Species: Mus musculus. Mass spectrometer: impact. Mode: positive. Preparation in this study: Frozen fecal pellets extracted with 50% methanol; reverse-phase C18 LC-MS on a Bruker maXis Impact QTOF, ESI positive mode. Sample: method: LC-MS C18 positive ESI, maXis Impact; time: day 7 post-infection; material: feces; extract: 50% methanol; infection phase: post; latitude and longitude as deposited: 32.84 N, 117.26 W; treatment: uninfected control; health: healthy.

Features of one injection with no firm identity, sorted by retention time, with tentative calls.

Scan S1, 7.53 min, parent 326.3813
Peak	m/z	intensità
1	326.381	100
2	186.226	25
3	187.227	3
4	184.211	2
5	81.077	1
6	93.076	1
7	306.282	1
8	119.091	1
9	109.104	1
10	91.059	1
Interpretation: The ion is C22H48N+. A better scan would help confirm this.

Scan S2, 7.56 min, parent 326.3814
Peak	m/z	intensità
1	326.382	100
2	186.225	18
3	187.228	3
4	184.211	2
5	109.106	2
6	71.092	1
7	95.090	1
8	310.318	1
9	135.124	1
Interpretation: Best ion formula, uncertain: C22H48N+. A better scan would help confirm this.

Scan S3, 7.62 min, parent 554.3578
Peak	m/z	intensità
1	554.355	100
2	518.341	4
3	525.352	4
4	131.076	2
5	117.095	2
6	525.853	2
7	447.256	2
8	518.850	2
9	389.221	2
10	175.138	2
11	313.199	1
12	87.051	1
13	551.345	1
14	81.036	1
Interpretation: Neutral losses: 2 H2O to 518.341.
